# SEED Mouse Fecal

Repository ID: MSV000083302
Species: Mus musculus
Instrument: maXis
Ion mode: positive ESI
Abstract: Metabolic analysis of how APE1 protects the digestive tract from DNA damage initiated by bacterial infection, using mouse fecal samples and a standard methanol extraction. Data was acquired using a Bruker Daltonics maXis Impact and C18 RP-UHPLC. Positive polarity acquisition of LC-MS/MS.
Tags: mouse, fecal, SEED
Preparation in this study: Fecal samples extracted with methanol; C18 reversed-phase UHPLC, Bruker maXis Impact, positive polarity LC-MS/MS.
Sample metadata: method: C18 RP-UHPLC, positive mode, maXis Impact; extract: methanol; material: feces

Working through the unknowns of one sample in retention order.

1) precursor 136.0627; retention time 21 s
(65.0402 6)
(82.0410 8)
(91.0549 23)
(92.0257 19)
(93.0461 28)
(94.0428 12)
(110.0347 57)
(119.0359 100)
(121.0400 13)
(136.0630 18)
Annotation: Composition C5H6N5+; not identified further. A better scan would help confirm this.

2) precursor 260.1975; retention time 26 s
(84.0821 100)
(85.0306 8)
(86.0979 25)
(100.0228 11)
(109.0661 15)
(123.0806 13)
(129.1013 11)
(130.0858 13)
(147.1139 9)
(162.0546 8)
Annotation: Likely formula C12H25N3O3 ([M+H]+, ion C12H26N3O3+). Class: Carboxylic acids and derivatives.
Peak formulas, by exact mass: 84.0821: C5H10N+; 86.0979: C5H12N+; 109.0661: C7H9O+; 123.0806: C8H11O+; 147.1139: C6H15N2O2+

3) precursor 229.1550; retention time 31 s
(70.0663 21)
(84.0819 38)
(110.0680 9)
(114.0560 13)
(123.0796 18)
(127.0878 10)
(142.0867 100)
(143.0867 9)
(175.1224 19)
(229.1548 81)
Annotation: [M]+ of C11H21N2O3; best candidate, uncertain: Tmap, CC(C(=O)N1CCCC1C(=O)[O-])[N+](C)(C)C. A better scan would help confirm this.
Peak formulas, by exact mass: 70.0663: C4H8N+; 84.0819: C5H10N+; 114.0560: C5H8NO2+; 127.0878: C6H11N2O+; 142.0867: C7H12NO2+; 229.1548: C11H21N2O3+ precursor
Candidates for C11H20N2O3 [M]+, with the chance of each: Tmap, CC(C(=O)N1CCCC1C(=O)[O-])[N+](C)(C)C (0.64); something else (0.36)

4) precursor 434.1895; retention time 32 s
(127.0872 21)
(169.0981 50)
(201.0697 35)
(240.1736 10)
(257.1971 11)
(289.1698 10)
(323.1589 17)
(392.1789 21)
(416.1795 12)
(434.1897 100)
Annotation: Ion formula probably C17H32N5O4S2+. A better scan would help confirm this.
Peak formulas, by exact mass: 127.0872: C6H11N2O+; 169.0981: C8H13N2O2+; 201.0697: C8H13N2O2S+; 289.1698: C12H25N4O2S+; 323.1589: C12H27N4O2S2+; 392.1789: C15H30N5O3S2+; 416.1795: C17H30N5O3S2+; 434.1897: C17H32N5O4S2+ precursor

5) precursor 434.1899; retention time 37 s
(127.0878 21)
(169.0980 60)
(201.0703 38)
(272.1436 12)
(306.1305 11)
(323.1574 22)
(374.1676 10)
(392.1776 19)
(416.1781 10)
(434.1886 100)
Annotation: Losses from the precursor: C2H4O2 to 374.1676. Small ions: 127.0878 C6H11N2O+. Ranked ion formulas (unconfirmed): C19H33ClN3O4S+, score 0.17.

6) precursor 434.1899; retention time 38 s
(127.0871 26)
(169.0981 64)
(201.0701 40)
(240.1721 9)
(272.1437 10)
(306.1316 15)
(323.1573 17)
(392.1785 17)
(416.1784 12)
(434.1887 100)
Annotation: Losses from the precursor: H2O to 416.1784, C2H2O to 392.1785.

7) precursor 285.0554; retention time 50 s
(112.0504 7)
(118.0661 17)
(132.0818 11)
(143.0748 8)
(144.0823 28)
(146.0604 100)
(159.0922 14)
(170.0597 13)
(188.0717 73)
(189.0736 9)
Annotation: Likely 3-(1H-indol-3-yl)-2-(sulfoamino)propanoic acid, O=C(O)C(Cc1c[nH]c2ccccc12)NS(=O)(=O)O (C11H12N2O5S, [M+H]+).
Peak formulas, by exact mass: 118.0661: C8H8N+; 132.0818: C9H10N+; 144.0823: C10H10N+; 146.0604: C9H8NO+; 159.0922: C10H11N2+ tryptophan immonium; 188.0717: C11H10NO2+
Candidates for C11H12N2O5S [M+H]+, with the chance of each: 3-(1H-indol-3-yl)-2-(sulfoamino)propanoic acid, O=C(O)C(Cc1c[nH]c2ccccc12)NS(=O)(=O)O (0.72); something else (0.28)

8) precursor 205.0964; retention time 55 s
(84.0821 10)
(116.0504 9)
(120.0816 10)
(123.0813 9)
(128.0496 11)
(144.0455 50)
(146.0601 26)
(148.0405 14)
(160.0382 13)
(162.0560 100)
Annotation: Losses from the precursor: C2H7N to 160.0382. Small ions: 128.0496 C9H6N+, 120.0816 C8H10N+, 116.0504 C8H6N+, 84.0821 C5H10N+.

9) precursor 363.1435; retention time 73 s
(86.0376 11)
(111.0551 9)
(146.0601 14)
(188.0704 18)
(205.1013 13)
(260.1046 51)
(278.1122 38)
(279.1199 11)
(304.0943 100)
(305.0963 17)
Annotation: Small ions: 111.0551 C5H7N2O+.

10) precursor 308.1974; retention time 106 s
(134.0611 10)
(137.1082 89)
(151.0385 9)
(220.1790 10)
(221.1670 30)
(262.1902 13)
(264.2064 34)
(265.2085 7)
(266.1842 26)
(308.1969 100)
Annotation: Likely formula C16H25N3O3 ([M+H]+, ion C16H26N3O3+). Class: Carboxylic acids and derivatives. A better scan would help confirm this.
Peak formulas, by exact mass: 134.0611: C8H8NO+; 137.1082: C8H13N2+; 151.0385: C6H5N3O2+•; 221.1670: C13H21N2O+; 308.1969: C16H26N3O3+ precursor

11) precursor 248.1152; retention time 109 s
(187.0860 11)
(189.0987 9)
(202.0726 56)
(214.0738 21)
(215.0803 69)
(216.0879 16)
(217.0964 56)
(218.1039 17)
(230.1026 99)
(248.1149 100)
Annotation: Likely formula C11H13N5O2 ([M+H]+, ion C11H14N5O2+).

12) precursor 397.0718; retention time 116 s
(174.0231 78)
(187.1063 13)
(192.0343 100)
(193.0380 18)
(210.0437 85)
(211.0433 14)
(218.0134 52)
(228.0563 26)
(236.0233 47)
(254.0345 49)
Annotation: Ranked ion formulas (unconfirmed): C16H17N2O8S+, score 0.60. If right, neutral C16H16N2O8S, [M+H]+. Assuming C16H17N2O8S+: fragments: 254.0345 C7H12NO7S+, 236.0233 C7H10NO6S+, 218.0134 C7H8NO5S+, 211.0433 C10H11O3S+, 192.0343 C6H10NO4S+, 174.0231 C6H8NO3S+.

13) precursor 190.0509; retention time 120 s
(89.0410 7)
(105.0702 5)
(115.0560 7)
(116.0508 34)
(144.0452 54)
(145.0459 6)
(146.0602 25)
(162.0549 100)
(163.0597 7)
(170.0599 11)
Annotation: Composition C10H8NO3+; not identified further. Class: Quinolines and derivatives. A better scan would help confirm this.
Peak formulas, by exact mass: 115.0560: C9H7+; 116.0508: C8H6N+; 144.0452: C9H6NO+; 146.0602: C9H8NO+

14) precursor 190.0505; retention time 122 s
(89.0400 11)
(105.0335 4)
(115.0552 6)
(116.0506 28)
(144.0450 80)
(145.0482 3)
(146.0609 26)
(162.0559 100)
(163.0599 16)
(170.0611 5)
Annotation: [M+H]+ of C10H7NO3; best candidate, uncertain: Kynurenic acid, O=C(O)c1cc(=O)c2ccccc2[nH]1.
Peak formulas, by exact mass: 89.0400: C7H5+; 115.0552: C9H7+; 116.0506: C8H6N+; 144.0450: C9H6NO+; 146.0609: C9H8NO+; 162.0559: C9H8NO2+
Candidates for C10H7NO3 [M+H]+, with the chance of each: Kynurenic acid, O=C(O)c1cc(=O)c2ccccc2[nH]1 (0.69); 8-hydroxy-2-quinolinecarboxylic acid, O=C(O)c1ccc2cccc(O)c2n1 (0.05); something else (0.26)

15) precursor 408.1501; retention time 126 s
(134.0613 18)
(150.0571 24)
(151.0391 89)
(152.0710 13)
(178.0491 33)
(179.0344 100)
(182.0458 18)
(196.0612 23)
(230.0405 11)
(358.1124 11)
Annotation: Likely formula C16H25NO11 ([M+H]+, ion C16H26NO11+).
Peak formulas, by exact mass: 134.0613: C8H8NO+; 151.0391: C8H7O3+; 152.0710: C8H10NO2+; 179.0344: C9H7O4+; 182.0458: C8H8NO4+; 196.0612: C9H10NO4+
Candidates for C16H25NO11 [M+H]+, with the chance of each: COC1(C(=O)O)CC(O)C(NC(C)=O)C(C(OC(C)=O)C(O)COC(C)=O)O1 (in silico) (0.07); COC1(C(=O)O)CC(OC(C)=O)C(NC(C)=O)C(C(O)C(O)COC(C)=O)O1 (0.03); something else (0.90)

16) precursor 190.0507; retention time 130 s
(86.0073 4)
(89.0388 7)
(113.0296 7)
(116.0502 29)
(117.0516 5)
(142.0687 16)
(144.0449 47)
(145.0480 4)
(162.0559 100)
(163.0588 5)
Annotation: Composition C10H8NO3+; not identified further. A better scan would help confirm this.
Peak formulas, by exact mass: 89.0388: C7H5+; 116.0502: C8H6N+; 144.0449: C9H6NO+; 162.0559: C9H8NO2+

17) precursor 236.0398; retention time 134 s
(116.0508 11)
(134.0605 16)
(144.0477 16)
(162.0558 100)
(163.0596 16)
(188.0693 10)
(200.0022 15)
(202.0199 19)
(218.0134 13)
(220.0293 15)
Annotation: Small ions: 116.0508 C8H6N+. Ranked ion formulas (unconfirmed): C11H10NO3S+, score 0.08.

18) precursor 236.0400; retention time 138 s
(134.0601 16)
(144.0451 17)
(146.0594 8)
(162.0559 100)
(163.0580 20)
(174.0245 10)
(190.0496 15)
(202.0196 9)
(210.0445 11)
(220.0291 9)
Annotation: Ranked ion formulas (unconfirmed): C11H10NO3S+, score 0.30.

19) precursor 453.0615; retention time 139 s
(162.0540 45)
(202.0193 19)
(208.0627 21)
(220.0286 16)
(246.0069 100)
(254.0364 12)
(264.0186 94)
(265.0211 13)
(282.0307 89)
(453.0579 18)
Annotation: Ranked ion formulas (unconfirmed): C18H17N2O10S+, score 0.35.

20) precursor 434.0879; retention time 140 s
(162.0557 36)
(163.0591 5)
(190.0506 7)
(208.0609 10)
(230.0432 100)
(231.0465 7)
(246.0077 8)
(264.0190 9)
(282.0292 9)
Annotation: Ranked ion formulas (unconfirmed): C15H20N3O10S+, score 0.61. If right, neutral C15H19N3O10S, [M+H]+. Assuming C15H20N3O10S+: fragments: 282.0292 C8H12NO8S+, 264.0190 C8H10NO7S+, 246.0077 C8H8NO6S+, 230.0432 C7H8N3O6+, 208.0609 C10H10NO4+, 190.0506 C10H8NO3+, 162.0557 C9H8NO2+.

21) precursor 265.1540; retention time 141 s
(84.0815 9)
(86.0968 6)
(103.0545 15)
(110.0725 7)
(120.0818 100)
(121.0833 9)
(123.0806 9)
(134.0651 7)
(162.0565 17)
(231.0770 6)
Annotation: Small ions: 120.0818 C8H10N+, 103.0545 C8H7+, 86.0968 C5H12N+, 84.0815 C5H10N+. Possible markers: 120.0818 (phenylalanine immonium).

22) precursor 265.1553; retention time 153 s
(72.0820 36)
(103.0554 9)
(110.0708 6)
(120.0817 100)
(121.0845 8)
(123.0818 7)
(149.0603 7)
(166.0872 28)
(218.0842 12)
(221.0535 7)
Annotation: Likely formula C14H20N2O3 ([M+H]+, ion C14H21N2O3+). Class: Carboxylic acids and derivatives.
Peak formulas, by exact mass: 72.0820: C4H10N+; 103.0554: C8H7+; 120.0817: C8H10N+; 123.0818: C8H11O+; 149.0603: C9H9O2+; 166.0872: C9H12NO2+
Candidates for C14H20N2O3 [M+H]+, with the chance of each: Valylphenylalanine, CC(C)C(N)C(=O)NC(Cc1ccccc1)C(=O)O (0.10); something else (0.90)

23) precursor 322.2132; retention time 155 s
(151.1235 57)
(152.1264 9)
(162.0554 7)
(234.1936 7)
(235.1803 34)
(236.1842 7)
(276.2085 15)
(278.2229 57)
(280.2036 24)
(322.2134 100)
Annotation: Ion formula probably C17H28N3O3+. A better scan would help confirm this.

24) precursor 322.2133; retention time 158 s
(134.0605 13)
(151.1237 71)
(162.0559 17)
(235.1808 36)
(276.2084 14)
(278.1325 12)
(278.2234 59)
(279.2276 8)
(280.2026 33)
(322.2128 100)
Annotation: Ion formula probably C17H28N3O3+. A better scan would help confirm this.
Peak formulas, by exact mass: 134.0605: C8H8NO+; 151.1237: C9H15N2+; 162.0559: C9H8NO2+; 235.1808: C14H23N2O+; 276.2084: C16H26N3O+; 278.2234: C16H28N3O+; 280.2026: C15H26N3O2+; 322.2128: C17H28N3O3+ precursor

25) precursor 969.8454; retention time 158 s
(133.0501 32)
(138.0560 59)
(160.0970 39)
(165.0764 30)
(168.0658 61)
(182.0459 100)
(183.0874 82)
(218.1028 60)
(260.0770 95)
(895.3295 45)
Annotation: No confident match or formula.

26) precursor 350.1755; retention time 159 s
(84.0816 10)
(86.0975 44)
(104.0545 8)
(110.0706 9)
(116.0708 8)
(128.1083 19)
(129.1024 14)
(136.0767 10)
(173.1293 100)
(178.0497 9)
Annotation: Likely formula C14H27N3O5S ([M+H]+, ion C14H28N3O5S+).
Peak formulas, by exact mass: 84.0816: C5H10N+; 86.0975: C5H12N+; 104.0545: C4H10NS+; 116.0708: C5H10NO2+; 128.1083: C7H14NO+; 129.1024: C6H13N2O+; 136.0767: C8H10NO+; 173.1293: C8H17N2O2+
Candidates for C14H27N3O5S [M+H]+, with the chance of each: Ser-Leu-Met, CSCCC(NC(=O)C(CC(C)C)NC(=O)C(N)CO)C(=O)O (0.06); Ser-Ile-Met, CCC(C)C(NC(=O)C(N)CO)C(=O)NC(CCSC)C(=O)O (0.05); something else (0.89)

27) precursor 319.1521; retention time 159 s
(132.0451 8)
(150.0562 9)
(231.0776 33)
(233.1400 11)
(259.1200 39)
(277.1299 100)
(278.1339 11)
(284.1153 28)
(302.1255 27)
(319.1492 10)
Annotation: Ion formula probably C14H19N6O3+. A better scan would help confirm this.
Peak formulas, by exact mass: 132.0451: C8H6NO+; 150.0562: C8H8NO2+; 231.0776: C12H11N2O3+; 233.1400: C12H17N4O+; 259.1200: C13H15N4O2+; 277.1299: C13H17N4O3+; 284.1153: C14H14N5O2+; 302.1255: C14H16N5O3+

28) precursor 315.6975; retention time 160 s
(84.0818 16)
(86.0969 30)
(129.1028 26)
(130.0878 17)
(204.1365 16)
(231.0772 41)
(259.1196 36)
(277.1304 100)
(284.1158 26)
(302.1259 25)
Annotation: Small ions: 86.0969 C5H12N+, 84.0818 C5H10N+. Possible markers: 86.0969 (leucine or isoleucine immonium), 84.0818 (lysine or pipecolate immonium).

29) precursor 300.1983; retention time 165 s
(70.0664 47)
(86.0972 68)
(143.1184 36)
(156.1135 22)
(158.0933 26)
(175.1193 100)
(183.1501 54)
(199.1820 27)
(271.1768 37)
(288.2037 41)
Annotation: Small ions: 86.0972 C5H12N+, 70.0664 C4H8N+. Possible markers: 86.0972 (leucine or isoleucine immonium), 70.0664 (proline immonium).

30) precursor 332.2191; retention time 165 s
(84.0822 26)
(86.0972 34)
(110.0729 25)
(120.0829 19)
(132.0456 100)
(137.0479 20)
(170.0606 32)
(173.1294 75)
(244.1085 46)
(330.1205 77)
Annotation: Ion formula probably C15H30N3O5+.
Peak formulas, by exact mass: 84.0822: C5H10N+; 86.0972: C5H12N+; 110.0729: C5H8N3+; 132.0456: C8H6NO+; 137.0479: C7H7NO2+•; 170.0606: C11H8NO+; 173.1294: C8H17N2O2+; 244.1085: C10H16N2O5+•

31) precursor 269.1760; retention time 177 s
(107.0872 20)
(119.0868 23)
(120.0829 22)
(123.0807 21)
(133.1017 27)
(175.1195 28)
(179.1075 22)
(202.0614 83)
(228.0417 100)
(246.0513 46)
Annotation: Ion formula probably C15H25O4+. Some main peaks are unassigned, so the spectrum may be mixed.

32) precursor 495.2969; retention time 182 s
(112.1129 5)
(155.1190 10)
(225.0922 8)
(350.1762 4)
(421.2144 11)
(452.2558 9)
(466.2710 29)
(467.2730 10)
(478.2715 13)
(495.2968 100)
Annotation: Likely formula C28H38N4O4 ([M+H]+, ion C28H39N4O4+). Class: Macrolactams.
Peak formulas, by exact mass: 112.1129: C7H14N+; 155.1190: C8H15N2O+; 225.0922: C15H13O2+; 421.2144: C25H29N2O4+; 452.2558: C26H34N3O4+; 466.2710: C27H36N3O4+; 478.2715: C28H36N3O4+; 495.2968: C28H39N4O4+ precursor
Candidates for C28H38N4O4 [M+H]+, with the chance of each: O=C1CC2NCCCNCCCCN(CCCN1)C(=O)CCc1ccc(O)c(c1)Oc1ccc2cc1 (in silico) (0.17); something else (0.83)

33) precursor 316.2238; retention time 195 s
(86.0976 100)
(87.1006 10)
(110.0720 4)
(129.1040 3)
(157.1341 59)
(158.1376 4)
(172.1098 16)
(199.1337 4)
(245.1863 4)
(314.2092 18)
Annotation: Ion formula probably C15H30N3O4+.
Peak formulas, by exact mass: 86.0976: C5H12N+; 110.0720: C5H8N3+; 157.1341: C8H17N2O+; 172.1098: C7H14N3O2+; 199.1337: C11H19O3+; 245.1863: C12H25N2O3+

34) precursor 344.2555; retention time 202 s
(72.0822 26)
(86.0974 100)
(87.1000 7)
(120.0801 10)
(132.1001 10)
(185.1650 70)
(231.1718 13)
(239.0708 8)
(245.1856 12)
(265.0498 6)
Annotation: Likely formula C17H33N3O4 ([M+H]+, ion C17H34N3O4+). Class: Polypeptides. A better scan would help confirm this.
Peak formulas, by exact mass: 72.0822: C4H10N+; 86.0974: C5H12N+; 231.1718: C11H23N2O3+
